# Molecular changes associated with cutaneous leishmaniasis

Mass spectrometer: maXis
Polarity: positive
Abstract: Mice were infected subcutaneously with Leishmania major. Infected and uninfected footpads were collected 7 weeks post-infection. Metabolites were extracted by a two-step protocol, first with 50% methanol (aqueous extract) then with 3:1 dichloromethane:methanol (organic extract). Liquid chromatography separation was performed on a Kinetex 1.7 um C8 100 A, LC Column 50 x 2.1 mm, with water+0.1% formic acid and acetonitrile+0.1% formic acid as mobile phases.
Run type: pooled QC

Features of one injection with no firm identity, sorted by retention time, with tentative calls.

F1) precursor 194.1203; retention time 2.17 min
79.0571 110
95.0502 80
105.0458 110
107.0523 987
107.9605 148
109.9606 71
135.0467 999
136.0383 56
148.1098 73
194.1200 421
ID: Losses from the precursor: C3H9N to 135.0467. Low-mass fragments fit 95.0502 C6H7O+. Candidate ion formulas, none certain: C8H20NO2S+ 0.20.

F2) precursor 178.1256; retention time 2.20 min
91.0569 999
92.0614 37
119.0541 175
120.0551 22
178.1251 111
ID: Candidate ion formulas, none certain: C8H20NOS+ 0.36.

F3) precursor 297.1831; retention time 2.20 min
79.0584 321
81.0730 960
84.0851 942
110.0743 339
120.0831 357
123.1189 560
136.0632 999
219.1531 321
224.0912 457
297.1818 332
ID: Best ion formula, uncertain: C20H25O2+. This spectrum alone may not be enough to confirm it. Much of the strong signal is not assigned to this ion.

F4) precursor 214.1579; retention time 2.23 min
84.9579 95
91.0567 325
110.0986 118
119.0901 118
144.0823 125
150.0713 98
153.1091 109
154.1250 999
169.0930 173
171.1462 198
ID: Not annotated.

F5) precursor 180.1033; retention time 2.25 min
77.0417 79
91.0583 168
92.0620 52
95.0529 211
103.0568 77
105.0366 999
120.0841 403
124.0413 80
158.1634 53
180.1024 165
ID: Best ion formula, uncertain: C10H14NO2+. Much of the strong signal is not assigned to this ion.

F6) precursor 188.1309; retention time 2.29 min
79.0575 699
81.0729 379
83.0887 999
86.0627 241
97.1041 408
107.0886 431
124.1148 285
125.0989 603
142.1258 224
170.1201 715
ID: Losses from the precursor: H2O to 170.1201, CH2O2 to 142.1258, CH2O2 + H2O to 124.1148.

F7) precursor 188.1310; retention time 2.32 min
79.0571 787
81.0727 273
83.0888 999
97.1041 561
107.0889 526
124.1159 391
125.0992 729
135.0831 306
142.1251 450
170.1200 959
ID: Losses from the precursor: H2O to 170.1200, CH2O2 to 142.1251, CH2O2 + H2O to 124.1159.

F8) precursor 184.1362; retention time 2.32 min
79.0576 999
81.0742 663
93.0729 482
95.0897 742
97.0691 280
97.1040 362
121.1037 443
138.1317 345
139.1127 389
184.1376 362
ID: Losses from the precursor: CH2O2 to 138.1317, C3H9NO2 to 93.0729.

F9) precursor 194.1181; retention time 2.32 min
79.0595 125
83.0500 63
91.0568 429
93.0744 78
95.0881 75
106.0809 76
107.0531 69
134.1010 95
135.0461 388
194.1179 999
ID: Best ion formula, uncertain: C11H16NO2+.

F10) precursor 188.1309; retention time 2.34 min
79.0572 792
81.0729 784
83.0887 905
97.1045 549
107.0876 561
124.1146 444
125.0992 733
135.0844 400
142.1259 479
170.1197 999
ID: Losses from the precursor: H2O to 170.1197, CH2O2 to 142.1259, CH2O2 + H2O to 124.1146.

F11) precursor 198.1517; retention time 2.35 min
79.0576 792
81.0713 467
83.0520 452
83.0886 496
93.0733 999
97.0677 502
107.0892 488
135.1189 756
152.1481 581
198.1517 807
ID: Losses from the precursor: C3H9NO2 to 107.0892. Low-mass fragments fit 81.0713 C6H9+.

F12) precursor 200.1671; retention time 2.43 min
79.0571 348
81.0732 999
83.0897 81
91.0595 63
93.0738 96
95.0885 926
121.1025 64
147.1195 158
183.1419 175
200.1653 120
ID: Losses from the precursor: NH3 to 183.1419.

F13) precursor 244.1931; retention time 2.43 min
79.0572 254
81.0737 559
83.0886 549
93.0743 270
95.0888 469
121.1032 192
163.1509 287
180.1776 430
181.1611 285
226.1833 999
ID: Losses from the precursor: H2O to 226.1833, CH2O2 + H2O to 180.1776.

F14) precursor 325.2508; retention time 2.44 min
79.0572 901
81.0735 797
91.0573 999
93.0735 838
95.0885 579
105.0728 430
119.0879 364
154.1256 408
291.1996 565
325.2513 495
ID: Best ion formula, uncertain: C18H33N2O3+. This scan alone may not settle the call. Much of the strong signal is not assigned to this ion.

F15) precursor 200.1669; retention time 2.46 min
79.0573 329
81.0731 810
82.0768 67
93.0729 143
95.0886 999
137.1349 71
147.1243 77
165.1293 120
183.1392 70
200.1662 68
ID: Losses from the precursor: H2O + NH3 to 165.1293.

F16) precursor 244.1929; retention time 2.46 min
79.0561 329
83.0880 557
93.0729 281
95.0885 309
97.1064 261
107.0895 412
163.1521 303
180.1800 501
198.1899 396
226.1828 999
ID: Best ion formula, uncertain: C13H26NO3+. This scan alone may not settle the call. Much of the strong signal is not assigned to this ion.

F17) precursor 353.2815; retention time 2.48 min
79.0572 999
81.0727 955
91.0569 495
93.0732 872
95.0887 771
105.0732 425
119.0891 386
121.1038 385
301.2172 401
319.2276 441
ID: No confident match or formula.

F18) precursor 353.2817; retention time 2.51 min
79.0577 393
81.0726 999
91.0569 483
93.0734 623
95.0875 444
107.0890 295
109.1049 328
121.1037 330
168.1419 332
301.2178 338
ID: Not annotated.

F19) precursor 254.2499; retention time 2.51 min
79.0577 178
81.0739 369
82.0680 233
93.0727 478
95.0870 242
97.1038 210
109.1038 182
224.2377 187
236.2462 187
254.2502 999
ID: Unassigned.

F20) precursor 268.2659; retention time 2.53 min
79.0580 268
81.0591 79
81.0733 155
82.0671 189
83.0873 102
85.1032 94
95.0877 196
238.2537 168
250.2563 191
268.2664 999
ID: Losses from the precursor: H2O to 250.2563.

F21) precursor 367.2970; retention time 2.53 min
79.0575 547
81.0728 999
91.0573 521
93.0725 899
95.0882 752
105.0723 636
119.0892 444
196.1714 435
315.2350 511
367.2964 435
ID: No annotation.

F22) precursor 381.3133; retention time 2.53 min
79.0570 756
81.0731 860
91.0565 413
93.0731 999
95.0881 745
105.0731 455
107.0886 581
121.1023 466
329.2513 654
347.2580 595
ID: Best ion formula, uncertain: C22H41N2O3+. Much of the strong signal is not assigned to this ion.

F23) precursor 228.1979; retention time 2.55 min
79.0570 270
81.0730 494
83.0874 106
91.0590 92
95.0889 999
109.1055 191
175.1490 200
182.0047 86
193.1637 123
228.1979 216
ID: Best ion formula, uncertain: C13H26NO2+. This scan alone may not settle the call. Much of the strong signal is not assigned to this ion.

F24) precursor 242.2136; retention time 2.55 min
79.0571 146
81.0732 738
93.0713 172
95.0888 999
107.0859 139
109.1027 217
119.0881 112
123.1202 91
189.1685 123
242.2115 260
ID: Ion formula C14H28NO2+; adduct and structure open. Much of the strong signal is not assigned to this ion.

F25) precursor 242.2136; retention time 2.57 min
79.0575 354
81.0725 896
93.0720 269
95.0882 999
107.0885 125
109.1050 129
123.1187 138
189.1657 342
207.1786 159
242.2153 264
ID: Best ion formula, uncertain: C14H28NO2+. This spectrum alone may not be enough to confirm it. Much of the strong signal is not assigned to this ion.

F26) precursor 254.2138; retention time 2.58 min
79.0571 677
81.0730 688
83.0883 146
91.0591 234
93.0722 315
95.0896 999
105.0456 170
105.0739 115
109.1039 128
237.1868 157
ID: Best ion formula, uncertain: C15H28NO2+. This scan alone may not settle the call. Much of the strong signal is not assigned to this ion.

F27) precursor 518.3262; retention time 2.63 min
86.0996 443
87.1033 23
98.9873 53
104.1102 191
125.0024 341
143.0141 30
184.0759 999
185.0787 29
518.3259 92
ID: Likely formula C26H48NO7P ([M+H]+, ion C26H49NO7P+). Likely class: Glycerophospholipids.
Assigned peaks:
- 184.0759 = C12H10NO+
- 518.3259 = precursor

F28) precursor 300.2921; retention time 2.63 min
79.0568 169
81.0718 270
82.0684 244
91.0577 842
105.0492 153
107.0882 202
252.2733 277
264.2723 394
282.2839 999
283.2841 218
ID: Ion formula C18H38NO2+; adduct and structure open. This scan alone may not settle the call. Much of the strong signal is not assigned to this ion.

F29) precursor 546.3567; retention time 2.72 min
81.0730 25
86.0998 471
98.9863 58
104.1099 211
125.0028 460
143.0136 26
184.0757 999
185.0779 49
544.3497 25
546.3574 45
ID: Tentatively the lipid LPC 20:3 (C28H52NO7P, [M+H]+).
Assigned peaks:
- 184.0757 = C12H10NO+
- 546.3574 = precursor

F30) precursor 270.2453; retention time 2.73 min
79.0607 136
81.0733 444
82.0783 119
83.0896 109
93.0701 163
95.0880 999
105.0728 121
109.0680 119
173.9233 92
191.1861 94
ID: Unassigned.

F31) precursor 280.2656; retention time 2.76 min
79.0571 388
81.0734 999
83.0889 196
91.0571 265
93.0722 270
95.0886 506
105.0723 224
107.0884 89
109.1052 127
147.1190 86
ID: Best ion formula, uncertain: C18H34NO+. This scan alone may not settle the call. Much of the strong signal is not assigned to this ion.

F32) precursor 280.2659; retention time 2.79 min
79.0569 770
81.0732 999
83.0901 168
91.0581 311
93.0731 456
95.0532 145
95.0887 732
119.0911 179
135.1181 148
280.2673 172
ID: Best ion formula, uncertain: C18H34NO+. This scan alone may not settle the call. Much of the strong signal is not assigned to this ion.

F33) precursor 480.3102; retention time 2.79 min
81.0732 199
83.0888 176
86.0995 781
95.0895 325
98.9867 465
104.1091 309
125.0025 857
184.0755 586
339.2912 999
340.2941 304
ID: Ion formula C23H47NO7P+; adduct and structure open. Likely class: Glycerophospholipids. This scan alone may not settle the call.
Assigned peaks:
- 184.0755 = C12H10NO+
- 339.2912 = C21H39O3+ (C2H8NO4P lost)

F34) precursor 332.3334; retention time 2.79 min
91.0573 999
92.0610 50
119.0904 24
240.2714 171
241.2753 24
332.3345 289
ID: Best ion formula, uncertain: C23H42N+. This scan alone may not settle the call. Much of the strong signal is not assigned to this ion.
